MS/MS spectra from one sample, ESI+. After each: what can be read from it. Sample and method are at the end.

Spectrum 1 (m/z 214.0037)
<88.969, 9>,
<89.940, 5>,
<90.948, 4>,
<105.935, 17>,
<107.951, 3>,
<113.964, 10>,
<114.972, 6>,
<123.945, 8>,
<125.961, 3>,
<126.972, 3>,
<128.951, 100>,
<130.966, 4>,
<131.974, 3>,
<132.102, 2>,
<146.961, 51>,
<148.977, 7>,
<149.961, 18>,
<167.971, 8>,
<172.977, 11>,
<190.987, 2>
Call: Likely inorganic or metal-containing ion. Estimated probability 0.80. Observed at 50 s.

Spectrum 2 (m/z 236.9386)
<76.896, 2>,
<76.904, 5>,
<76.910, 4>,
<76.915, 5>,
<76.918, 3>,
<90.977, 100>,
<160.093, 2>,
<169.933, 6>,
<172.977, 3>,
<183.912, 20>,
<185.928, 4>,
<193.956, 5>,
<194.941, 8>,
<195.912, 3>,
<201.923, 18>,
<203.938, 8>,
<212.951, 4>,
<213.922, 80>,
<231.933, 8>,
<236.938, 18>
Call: Likely inorganic or metal-containing ion. Estimated probability 0.80. Observed at 38 s.

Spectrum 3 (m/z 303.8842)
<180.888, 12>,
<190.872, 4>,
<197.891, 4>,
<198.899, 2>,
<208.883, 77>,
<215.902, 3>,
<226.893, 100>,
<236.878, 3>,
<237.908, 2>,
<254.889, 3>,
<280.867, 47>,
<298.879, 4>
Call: Likely inorganic or metal-containing ion. Estimated probability 0.80. Observed at 39 s.

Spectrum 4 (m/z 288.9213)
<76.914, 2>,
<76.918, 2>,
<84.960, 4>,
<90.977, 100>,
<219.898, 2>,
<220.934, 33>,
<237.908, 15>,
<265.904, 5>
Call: Likely inorganic or metal-containing ion. Estimated probability 0.80. Observed at 43 s.

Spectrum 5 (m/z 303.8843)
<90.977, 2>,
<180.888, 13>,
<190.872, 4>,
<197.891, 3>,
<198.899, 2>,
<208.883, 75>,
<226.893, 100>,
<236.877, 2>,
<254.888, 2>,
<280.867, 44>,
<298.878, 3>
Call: Likely inorganic or metal-containing ion. Estimated probability 0.80. Observed at 61 s.

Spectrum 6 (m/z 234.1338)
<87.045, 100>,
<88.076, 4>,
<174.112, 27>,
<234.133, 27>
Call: [M+H]+ of C10H19NO5; best candidate, uncertain: 2-[2-acetyloxyethyl(2-hydroxyethyl)amino]ethyl acetate, CC(=O)OCCN(CCO)CCOC(C)=O. Class: Carboxylic acids and derivatives. Estimated probability 0.64. Observed at 54 s.
Fragment ions: 87.045 C4H7O2+ | 174.112 C8H16NO3+ | 234.133 C10H20NO5+ precursor
Possible structures for C10H19NO5 [M+H]+ (probability): 2-[2-acetyloxyethyl(2-hydroxyethyl)amino]ethyl acetate, CC(=O)OCCN(CCO)CCOC(C)=O 64% | other 36%

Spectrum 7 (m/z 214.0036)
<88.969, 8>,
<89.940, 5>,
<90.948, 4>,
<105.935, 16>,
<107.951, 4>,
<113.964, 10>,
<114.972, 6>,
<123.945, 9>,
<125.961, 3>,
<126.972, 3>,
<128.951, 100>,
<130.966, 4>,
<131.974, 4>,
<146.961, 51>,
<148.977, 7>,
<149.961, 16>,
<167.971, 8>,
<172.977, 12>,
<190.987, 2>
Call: Likely inorganic or metal-containing ion. Estimated probability 0.80. Observed at 66 s.

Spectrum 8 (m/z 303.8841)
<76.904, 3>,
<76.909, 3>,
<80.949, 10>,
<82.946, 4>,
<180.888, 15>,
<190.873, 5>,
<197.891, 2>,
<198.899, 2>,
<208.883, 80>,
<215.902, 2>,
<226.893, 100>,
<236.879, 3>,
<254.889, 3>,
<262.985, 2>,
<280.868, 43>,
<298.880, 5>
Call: Likely inorganic or metal-containing ion. Estimated probability 0.80. Observed at 56 s.

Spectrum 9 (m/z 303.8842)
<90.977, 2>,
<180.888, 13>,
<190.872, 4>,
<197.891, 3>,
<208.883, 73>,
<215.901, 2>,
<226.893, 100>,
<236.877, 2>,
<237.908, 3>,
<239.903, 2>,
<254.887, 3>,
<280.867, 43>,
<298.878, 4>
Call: Likely inorganic or metal-containing ion. Estimated probability 0.80. Observed at 66 s.

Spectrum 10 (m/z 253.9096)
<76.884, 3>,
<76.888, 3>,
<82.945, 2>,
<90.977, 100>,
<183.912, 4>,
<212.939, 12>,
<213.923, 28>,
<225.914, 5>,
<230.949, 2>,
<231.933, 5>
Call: Likely inorganic or metal-containing ion. Estimated probability 0.80. Observed at 64 s.

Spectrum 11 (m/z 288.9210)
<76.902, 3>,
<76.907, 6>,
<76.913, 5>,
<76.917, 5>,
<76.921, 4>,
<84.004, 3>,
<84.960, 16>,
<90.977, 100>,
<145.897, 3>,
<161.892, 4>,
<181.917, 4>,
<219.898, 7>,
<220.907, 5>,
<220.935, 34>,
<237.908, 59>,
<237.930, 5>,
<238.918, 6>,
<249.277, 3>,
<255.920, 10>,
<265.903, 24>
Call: Likely inorganic or metal-containing ion. Estimated probability 0.80. Observed at 37 s.

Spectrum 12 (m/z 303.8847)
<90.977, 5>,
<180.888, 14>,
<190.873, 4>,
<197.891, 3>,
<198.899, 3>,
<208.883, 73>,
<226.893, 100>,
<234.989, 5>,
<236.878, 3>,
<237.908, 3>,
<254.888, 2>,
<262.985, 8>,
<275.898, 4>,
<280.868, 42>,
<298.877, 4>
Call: Likely inorganic or metal-containing ion. Estimated probability 0.80. Observed at 50 s.

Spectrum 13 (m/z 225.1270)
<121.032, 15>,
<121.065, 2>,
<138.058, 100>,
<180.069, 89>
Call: Tentative composition C8H21N2O3S+. This ion alone may not settle the call. Estimated probability 0.53. Observed at 65 s.
Fragment ions: 121.032 C4H9O2S+ | 138.058 C4H12NO2S+ | 180.069 C6H14NO3S+

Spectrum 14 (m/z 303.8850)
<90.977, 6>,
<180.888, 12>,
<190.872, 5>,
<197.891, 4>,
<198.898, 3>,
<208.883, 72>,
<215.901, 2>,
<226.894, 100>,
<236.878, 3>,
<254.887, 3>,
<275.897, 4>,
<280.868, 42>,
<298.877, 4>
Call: Likely inorganic or metal-containing ion. Estimated probability 0.80. Observed at 45 s.

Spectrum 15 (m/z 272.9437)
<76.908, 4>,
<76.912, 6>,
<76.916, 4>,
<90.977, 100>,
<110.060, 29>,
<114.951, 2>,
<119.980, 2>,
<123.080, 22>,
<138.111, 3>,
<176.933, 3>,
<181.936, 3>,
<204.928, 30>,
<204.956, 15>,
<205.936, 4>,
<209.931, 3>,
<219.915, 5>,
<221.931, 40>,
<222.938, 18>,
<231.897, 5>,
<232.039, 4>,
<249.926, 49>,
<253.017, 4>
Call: Likely inorganic or metal-containing ion. Estimated probability 0.80. Observed at 47 s.

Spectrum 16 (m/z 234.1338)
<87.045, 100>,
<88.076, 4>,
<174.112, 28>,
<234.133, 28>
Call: [M+H]+ of C10H19NO5; best candidate, uncertain: 2-[2-acetyloxyethyl(2-hydroxyethyl)amino]ethyl acetate, CC(=O)OCCN(CCO)CCOC(C)=O. Class: Carboxylic acids and derivatives. Estimated probability 0.64. Observed at 59 s.
Fragment ions: 87.045 C4H7O2+ | 174.112 C8H16NO3+ | 234.133 C10H20NO5+ precursor
Possible structures for C10H19NO5 [M+H]+ (probability): 2-[2-acetyloxyethyl(2-hydroxyethyl)amino]ethyl acetate, CC(=O)OCCN(CCO)CCOC(C)=O 64% | other 36%

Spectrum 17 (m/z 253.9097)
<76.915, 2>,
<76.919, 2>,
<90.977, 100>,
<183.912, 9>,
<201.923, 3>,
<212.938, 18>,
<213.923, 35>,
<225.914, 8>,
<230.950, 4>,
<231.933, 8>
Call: Likely inorganic or metal-containing ion. Estimated probability 0.80. Observed at 35 s.

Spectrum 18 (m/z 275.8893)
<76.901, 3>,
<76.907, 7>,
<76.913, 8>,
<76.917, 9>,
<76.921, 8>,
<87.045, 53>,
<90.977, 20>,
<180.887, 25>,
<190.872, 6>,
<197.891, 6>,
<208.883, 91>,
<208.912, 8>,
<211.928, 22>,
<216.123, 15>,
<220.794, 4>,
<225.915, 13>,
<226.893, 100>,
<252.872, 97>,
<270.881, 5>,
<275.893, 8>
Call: Likely inorganic or metal-containing ion. Estimated probability 0.80. Observed at 36 s.

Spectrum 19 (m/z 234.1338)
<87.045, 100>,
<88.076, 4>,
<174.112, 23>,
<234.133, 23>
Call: [M+H]+ of C10H19NO5; best candidate, uncertain: 2-[2-acetyloxyethyl(2-hydroxyethyl)amino]ethyl acetate, CC(=O)OCCN(CCO)CCOC(C)=O. Class: Carboxylic acids and derivatives. Estimated probability 0.64. Observed at 44 s.
Fragment ions: 87.045 C4H7O2+ | 174.112 C8H16NO3+ | 234.133 C10H20NO5+ precursor
Possible structures for C10H19NO5 [M+H]+ (probability): 2-[2-acetyloxyethyl(2-hydroxyethyl)amino]ethyl acetate, CC(=O)OCCN(CCO)CCOC(C)=O 64% | other 36%

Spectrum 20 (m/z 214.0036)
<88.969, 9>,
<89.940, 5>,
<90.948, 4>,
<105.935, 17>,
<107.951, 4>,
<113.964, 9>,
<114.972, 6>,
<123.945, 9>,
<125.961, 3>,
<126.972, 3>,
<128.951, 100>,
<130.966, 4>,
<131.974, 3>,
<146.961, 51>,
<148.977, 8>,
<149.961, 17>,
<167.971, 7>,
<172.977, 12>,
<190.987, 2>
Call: Likely inorganic or metal-containing ion. Estimated probability 0.80. Observed at 60 s.

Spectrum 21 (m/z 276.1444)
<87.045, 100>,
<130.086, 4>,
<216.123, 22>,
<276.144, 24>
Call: [M+H]+ of C12H21NO6, probably 2-[bis(2-acetyloxyethyl)amino]ethyl acetate, CC(=O)OCCN(CCOC(C)=O)CCOC(C)=O. Class: Carboxylic acids and derivatives. Estimated probability 0.76. Observed at 52 s.
Fragment ions: 87.045 C4H7O2+ | 130.086 C6H12NO2+ | 216.123 C10H18NO4+ | 276.144 C12H22NO6+ precursor
Possible structures for C12H21NO6 [M+H]+ (probability): 2-[bis(2-acetyloxyethyl)amino]ethyl acetate, CC(=O)OCCN(CCOC(C)=O)CCOC(C)=O 76% | other 24%

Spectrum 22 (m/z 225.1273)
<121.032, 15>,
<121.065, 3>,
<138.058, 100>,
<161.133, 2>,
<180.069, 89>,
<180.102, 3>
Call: Precursor loses C2H7N to 180.069. Ranked ion formulas (unconfirmed): C8H21N2O3S+, score 0.19. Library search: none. Observed at 60 s.

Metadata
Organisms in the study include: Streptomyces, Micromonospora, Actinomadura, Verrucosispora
Mass spectrometer: Q Exactive
Sample metadata: time: 7 days; method: Q Exactive, C18, positive mode; material: bacterial culture crude extract; strain: PTE-053; extract: ethyl acetate; medium: medium A1
Data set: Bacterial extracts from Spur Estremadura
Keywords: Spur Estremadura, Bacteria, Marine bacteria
